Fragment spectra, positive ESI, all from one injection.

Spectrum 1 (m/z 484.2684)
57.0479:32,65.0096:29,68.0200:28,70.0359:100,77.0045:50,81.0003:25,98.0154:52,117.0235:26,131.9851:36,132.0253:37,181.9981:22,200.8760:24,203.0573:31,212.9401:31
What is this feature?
Ion formula probably C26H39NNaO6+. This ion alone may not settle the call. Some main peaks are unassigned, so the spectrum may be mixed. Elutes at 1.6 min.

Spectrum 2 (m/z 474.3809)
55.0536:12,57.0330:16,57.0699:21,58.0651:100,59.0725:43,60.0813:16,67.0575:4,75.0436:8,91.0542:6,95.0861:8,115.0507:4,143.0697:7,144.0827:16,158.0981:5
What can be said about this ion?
Fragments with one fitting formula: 95.0861 C7H11+, 91.0542 C7H7+, 75.0436 C3H7O2+, 60.0813 C3H10N+, 58.0651 C3H8N+, 57.0699 C4H9+, 57.0330 C3H5O+, 55.0536 C4H7+. Elutes at 2.8 min.

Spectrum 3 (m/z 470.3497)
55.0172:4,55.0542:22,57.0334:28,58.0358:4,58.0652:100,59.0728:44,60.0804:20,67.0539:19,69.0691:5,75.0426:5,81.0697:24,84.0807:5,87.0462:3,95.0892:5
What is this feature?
Formula candidates: C26H48NO6+ (81% of fragment height). Fragments with one fitting formula: 75.0426 C3H7O2+, 60.0804 C3H10N+, 58.0652 C3H8N+, 57.0334 C3H5O+, 55.0542 C4H7+. Elutes at 2.2 min.

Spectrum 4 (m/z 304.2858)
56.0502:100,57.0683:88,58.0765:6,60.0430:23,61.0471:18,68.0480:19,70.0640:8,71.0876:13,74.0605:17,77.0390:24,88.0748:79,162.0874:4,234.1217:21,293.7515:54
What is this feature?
Ion formula probably C17H38NO3+. Elutes at 2.1 min.
Fragment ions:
  m/z 88.0748 C4H10NO+
  m/z 77.0390 C6H5+
  m/z 74.0605 C3H8NO+
  m/z 70.0640 C4H8N+
  m/z 68.0480 C4H6N+
  m/z 60.0430 C2H6NO+
  m/z 57.0683 C4H9+
  m/z 56.0502 C3H6N+
Ranked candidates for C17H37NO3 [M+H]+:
  6% CCCCCCCCCCCCOCN(CCO)CCO (in silico)
  5% N,N-bis(2-hydroxyethyl)tridecan-1-amine oxide, CCCCCCCCCCCCC[N+]([O-])(CCO)CCO
  3% 3-[dodecyl(2-hydroxyethyl)amino]propane-1,2-diol, CCCCCCCCCCCCN(CCO)CC(O)CO
  86% none of these

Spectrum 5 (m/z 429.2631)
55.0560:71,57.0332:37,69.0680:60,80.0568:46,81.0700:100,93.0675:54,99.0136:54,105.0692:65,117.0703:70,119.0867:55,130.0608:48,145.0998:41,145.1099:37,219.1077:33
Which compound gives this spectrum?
Ion formula probably C26H37O5+. Some main peaks are unassigned, so the spectrum may be mixed. Elutes at 1.8 min.

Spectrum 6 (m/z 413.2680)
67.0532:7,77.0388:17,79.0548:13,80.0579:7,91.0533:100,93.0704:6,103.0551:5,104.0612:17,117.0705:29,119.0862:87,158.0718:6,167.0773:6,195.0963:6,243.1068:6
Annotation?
Ion formula probably C24H38NaO4+. This ion alone may not settle the call. Elutes at 2.1 min.
Fragment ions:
  m/z 119.0862 C9H11+
  m/z 117.0705 C9H9+
  m/z 103.0551 C8H7+
  m/z 93.0704 C7H9+
  m/z 91.0533 C7H7+
  m/z 79.0548 C6H7+
  m/z 77.0388 C6H5+

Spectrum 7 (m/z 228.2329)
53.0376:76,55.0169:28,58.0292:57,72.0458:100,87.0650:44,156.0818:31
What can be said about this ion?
Likely formula C14H29NO ([M+H]+, ion C14H30NO+). This scan alone may not settle the call. Elutes at 2.7 min.
Fragment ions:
  m/z 72.0458 C3H6NO+
  m/z 58.0292 C2H4NO+
  m/z 55.0169 C3H3O+
  m/z 53.0376 C4H5+

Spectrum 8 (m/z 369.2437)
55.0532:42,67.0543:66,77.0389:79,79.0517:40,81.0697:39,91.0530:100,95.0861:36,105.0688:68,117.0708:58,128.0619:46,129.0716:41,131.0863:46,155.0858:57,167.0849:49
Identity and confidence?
Ion formula probably C24H33O3+. This ion alone may not settle the call. Elutes at 1.7 min.
Fragment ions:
  m/z 167.0849 C13H11+
  m/z 155.0858 C12H11+
  m/z 131.0863 C10H11+
  m/z 117.0708 C9H9+
  m/z 105.0688 C8H9+
  m/z 95.0861 C7H11+
  m/z 91.0530 C7H7+
  m/z 81.0697 C6H9+
  m/z 77.0389 C6H5+
  m/z 67.0543 C5H7+
  m/z 55.0532 C4H7+

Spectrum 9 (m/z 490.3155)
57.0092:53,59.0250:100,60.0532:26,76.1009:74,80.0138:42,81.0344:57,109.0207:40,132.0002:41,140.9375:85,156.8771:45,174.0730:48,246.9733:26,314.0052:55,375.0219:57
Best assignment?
Fragments with one fitting formula: 81.0344 C5H5O+, 80.0138 C4H2NO+. Elutes at 2.2 min.

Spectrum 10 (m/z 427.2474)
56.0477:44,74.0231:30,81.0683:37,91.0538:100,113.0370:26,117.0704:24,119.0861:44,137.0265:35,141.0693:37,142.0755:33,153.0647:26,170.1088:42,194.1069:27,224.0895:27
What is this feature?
Fragments with one fitting formula: 117.0704 C9H9+, 74.0231 C2H4NO2+, 56.0477 C3H6N+. Elutes at 1.7 min.

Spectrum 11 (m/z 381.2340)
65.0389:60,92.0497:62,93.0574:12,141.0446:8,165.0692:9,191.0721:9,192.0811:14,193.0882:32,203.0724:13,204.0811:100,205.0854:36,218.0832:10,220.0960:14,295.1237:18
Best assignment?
Fragments with one fitting formula: 92.0497 C6H6N+, 65.0389 C5H5+. Elutes at 2.3 min.

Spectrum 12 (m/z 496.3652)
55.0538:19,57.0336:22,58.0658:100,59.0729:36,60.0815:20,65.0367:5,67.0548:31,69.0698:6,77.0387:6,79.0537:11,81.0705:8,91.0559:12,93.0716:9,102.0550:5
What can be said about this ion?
Fragments with one fitting formula: 102.0550 C4H8NO2+, 81.0705 C6H9+, 77.0387 C6H5+, 69.0698 C5H9+, 67.0548 C5H7+, 60.0815 C3H10N+, 58.0658 C3H8N+, 57.0336 C3H5O+, 55.0538 C4H7+. Elutes at 2.4 min.

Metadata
Species: Antarctic bacteria
Mass spectrometer: Agilent QTOF
Project: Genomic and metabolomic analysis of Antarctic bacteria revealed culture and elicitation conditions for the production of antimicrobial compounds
